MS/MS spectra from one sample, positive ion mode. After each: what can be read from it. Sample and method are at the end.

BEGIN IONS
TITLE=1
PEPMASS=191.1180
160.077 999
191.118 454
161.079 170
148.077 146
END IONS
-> Likely formula C11H14N2O ([M+H]+, ion C11H15N2O+). Class: Indoles and derivatives. This scan alone may not settle the call. (p = 0.93). Elutes at 0.8 min.
Peak assignments: 148.077: C9H10NO+ loss of C2H5N; 160.077: C10H10NO+ loss of CH5N; 191.118: C11H15N2O+ precursor
Candidates for C11H14N2O [M+H]+, with the chance of each: N-Methylserotonin, CNCCc1c[nH]c2ccc(O)cc12, p=0.22; Norpsilocin, CNCCc1c[nH]c2cccc(O)c12, p=0.06; alline, CN1CCC2(O)c3ccccc3NC12, p=0.04; other, p=0.68

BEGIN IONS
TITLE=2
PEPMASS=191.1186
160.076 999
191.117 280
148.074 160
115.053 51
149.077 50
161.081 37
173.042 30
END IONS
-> Likely formula C11H14N2O ([M+H]+, ion C11H15N2O+). Class: Indoles and derivatives. This scan alone may not settle the call. (p = 0.93). Elutes at 0.8 min.
Peak assignments: 160.076: C10H10NO+ loss of CH5N; 191.117: C11H15N2O+ precursor
Candidates for C11H14N2O [M+H]+, with the chance of each: N-Methylserotonin, CNCCc1c[nH]c2ccc(O)cc12, p=0.22; Norpsilocin, CNCCc1c[nH]c2cccc(O)c12, p=0.06; alline, CN1CCC2(O)c3ccccc3NC12, p=0.04; other, p=0.68

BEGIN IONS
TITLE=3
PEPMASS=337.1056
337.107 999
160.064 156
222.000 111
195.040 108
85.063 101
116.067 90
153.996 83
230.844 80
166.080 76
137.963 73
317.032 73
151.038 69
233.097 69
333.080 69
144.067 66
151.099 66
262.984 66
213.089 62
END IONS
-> Tentative composition C18H18NaO5+. This scan alone may not settle the call. Elutes at 0.8 min.

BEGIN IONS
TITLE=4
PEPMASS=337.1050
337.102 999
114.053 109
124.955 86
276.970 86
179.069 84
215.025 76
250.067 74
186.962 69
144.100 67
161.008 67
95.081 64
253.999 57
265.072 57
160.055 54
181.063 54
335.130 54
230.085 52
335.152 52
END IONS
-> Tentative composition C18H18NaO5+. This scan alone may not settle the call. Elutes at 0.8 min.

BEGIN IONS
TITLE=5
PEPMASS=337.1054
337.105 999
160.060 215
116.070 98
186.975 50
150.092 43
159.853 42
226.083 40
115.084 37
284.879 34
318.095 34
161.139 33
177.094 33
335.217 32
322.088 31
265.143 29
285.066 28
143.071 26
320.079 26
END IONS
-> Tentative composition C18H18NaO5+. This scan alone may not settle the call. Elutes at 0.9 min.

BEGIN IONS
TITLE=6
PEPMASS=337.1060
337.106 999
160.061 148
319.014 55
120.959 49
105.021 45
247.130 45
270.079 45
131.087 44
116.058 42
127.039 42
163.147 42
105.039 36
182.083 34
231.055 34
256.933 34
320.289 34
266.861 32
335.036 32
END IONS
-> Tentative composition C18H18NaO5+. This scan alone may not settle the call. Elutes at 0.9 min.

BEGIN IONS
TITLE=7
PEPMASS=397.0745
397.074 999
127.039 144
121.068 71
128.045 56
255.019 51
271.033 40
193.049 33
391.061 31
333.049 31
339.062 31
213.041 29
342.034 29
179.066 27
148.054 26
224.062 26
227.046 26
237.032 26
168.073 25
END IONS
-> Tentative composition C15H18NaO11+. This scan alone may not settle the call. Elutes at 0.9 min.

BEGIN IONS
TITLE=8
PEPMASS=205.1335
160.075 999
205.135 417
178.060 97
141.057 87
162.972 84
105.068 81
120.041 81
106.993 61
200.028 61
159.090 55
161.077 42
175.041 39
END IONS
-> The ion is C12H17N2O+. This scan alone may not settle the call. (p = 0.98). Elutes at 0.9 min.
Peak assignments: 160.075: C10H10NO+ loss of C2H7N; 205.135: C12H17N2O+ precursor
Candidates for C12H16N2O [M+H]+, with the chance of each: Psilocin, CN(C)CCc1c[nH]c2cccc(O)c12, p=0.05; 5-Methoxygramine, COc1ccc2[nH]cc(CN(C)C)c2c1, p=0.03; Bufotenine, CN(C)CCc1c[nH]c2ccc(O)cc12, p=0.03; other, p=0.89

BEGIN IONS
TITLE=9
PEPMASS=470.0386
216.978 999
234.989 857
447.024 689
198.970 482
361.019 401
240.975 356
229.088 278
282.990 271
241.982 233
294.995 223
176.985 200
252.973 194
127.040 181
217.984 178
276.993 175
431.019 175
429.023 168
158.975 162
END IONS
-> Not annotated. Elutes at 0.9 min.

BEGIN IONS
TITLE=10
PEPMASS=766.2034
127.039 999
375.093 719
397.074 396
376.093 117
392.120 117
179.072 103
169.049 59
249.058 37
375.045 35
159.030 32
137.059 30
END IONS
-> Tentative composition C30H40NO22+. This ion alone may not settle the call. (p = 0.80). Elutes at 0.9 min.
Peak assignments: 127.039: C6H7O3+; 169.049: C8H9O4+; 375.093: C15H19O11+; 392.120: C15H22NO11+

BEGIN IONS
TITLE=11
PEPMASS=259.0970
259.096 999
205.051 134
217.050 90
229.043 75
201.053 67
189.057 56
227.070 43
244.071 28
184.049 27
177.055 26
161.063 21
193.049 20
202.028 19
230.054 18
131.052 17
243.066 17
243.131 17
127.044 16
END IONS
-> The ion is C15H15O4+. Elutes at 1.0 min.

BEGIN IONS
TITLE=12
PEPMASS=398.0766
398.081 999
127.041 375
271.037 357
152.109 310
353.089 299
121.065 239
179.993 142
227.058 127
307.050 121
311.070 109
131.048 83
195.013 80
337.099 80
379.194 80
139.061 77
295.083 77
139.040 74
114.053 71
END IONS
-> No annotation. Elutes at 1.0 min.

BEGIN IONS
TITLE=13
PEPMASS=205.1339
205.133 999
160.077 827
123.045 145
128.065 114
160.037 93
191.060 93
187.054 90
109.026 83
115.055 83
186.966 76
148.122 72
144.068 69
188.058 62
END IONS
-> Likely formula C12H16N2O ([M+H]+, ion C12H17N2O+). Class: Indoles and derivatives. This scan alone may not settle the call. (p = 0.88). Elutes at 1.0 min.
Peak assignments: 115.055: C9H7+ loss of C3H10N2O; 160.077: C10H10NO+ loss of C2H7N; 205.133: C12H17N2O+ precursor

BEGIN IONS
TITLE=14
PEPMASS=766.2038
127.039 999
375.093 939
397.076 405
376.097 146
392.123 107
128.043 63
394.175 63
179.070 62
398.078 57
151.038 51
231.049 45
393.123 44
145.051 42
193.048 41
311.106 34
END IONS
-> Tentative composition C30H40NO22+. This ion alone may not settle the call. (p = 0.75). Elutes at 1.0 min.
Peak assignments: 127.039: C6H7O3+; 145.051: C6H9O4+; 151.038: C8H7O3+; 179.070: C10H11O3+; 193.048: C10H9O4+; 231.049: C9H11O7+; 375.093: C15H19O11+; 392.123: C15H22NO11+; 393.123: C12H25O14+; 397.076: C17H17O11+

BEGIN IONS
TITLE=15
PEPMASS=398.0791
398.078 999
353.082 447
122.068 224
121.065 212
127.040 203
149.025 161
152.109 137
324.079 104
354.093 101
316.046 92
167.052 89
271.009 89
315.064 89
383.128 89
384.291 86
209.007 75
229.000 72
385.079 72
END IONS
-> Precursor loses CO2 to 354.093, C2H2O3 to 324.079. Elutes at 1.0 min.

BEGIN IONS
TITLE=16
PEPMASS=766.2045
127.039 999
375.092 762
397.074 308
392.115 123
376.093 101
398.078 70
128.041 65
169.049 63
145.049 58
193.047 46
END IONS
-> Tentative composition C30H40NO22+. This ion alone may not settle the call. (p = 0.76). Elutes at 1.0 min.
Peak assignments: 127.039: C6H7O3+; 145.049: C6H9O4+; 169.049: C8H9O4+; 375.092: C15H19O11+; 392.115: C22H18NO6+

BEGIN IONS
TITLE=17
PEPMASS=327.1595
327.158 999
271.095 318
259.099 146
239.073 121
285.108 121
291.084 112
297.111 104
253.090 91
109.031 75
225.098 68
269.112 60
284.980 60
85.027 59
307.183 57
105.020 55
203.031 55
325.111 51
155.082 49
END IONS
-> Tentative composition C20H23O4+. Elutes at 1.0 min.

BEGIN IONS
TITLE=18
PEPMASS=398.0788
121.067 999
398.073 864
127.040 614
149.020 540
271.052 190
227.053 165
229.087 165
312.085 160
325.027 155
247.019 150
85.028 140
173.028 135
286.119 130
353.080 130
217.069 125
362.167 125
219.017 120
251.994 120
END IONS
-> Candidate ion formulas, none certain: C17H15F3N3O3S+ 0.22. Elutes at 1.0 min.

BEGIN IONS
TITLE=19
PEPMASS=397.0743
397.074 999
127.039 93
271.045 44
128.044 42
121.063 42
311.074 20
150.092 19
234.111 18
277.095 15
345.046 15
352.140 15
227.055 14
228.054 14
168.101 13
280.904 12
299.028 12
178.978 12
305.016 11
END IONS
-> Likely formula C15H18O11 ([M+Na]+, ion C15H18NaO11+). This ion alone may not settle the call. (p = 0.73). Elutes at 1.1 min.
Peak assignments: 121.063: C6H10NaO+; 127.039: C6H7O3+; 305.016: C10H9O11+ loss of C5H9Na; 311.074: C12H16NaO8+ loss of C3H2O3; 397.074: C15H18NaO11+ precursor

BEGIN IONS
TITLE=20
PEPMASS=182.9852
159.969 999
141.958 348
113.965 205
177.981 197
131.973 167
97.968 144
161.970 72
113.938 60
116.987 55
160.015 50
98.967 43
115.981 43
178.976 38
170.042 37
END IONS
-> Reads as inorganic or metal-containing ion. (p = 0.80). Elutes at 1.1 min.

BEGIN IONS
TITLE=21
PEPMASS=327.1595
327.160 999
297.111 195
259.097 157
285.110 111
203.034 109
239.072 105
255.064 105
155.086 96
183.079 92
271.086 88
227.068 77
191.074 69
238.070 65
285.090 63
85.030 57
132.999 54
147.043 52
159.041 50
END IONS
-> Likely formula C20H22O4 ([M+H]+, ion C20H23O4+). Elutes at 1.1 min.

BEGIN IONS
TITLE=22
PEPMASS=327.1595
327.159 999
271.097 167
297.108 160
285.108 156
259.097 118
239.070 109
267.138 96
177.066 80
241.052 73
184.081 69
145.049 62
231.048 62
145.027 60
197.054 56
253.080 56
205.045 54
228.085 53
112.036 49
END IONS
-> Likely formula C20H22O4 ([M+H]+, ion C20H23O4+). Elutes at 1.1 min.

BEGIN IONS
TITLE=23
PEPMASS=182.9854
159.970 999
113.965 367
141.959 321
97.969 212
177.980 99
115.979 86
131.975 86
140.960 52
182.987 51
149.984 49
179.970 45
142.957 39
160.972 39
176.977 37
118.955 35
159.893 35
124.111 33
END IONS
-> Reads as inorganic or metal-containing ion. (p = 0.80). Elutes at 1.1 min.

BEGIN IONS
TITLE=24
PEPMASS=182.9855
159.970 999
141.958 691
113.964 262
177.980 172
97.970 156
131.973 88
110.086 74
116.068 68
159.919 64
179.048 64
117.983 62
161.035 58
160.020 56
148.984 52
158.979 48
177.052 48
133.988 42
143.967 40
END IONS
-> Reads as inorganic or metal-containing ion. (p = 0.80). Elutes at 1.1 min.

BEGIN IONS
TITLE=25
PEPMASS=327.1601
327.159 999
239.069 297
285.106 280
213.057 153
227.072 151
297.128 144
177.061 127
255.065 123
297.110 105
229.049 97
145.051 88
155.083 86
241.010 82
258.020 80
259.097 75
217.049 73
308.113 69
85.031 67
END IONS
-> Tentative composition C20H23O4+. Elutes at 1.1 min.

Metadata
Organism: Citrus sinensis
MS platform: maXis 4G
Study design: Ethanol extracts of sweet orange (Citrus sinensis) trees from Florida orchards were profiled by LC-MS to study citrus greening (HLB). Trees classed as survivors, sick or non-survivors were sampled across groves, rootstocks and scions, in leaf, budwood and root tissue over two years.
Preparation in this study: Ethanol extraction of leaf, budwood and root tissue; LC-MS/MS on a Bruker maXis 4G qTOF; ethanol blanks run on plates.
Genotype: rootstock Swingle
Material: Budwood
Setting: orchard grove
Disease rating: 2.5
Strain: Valencia scion
Extract: ethanol
Data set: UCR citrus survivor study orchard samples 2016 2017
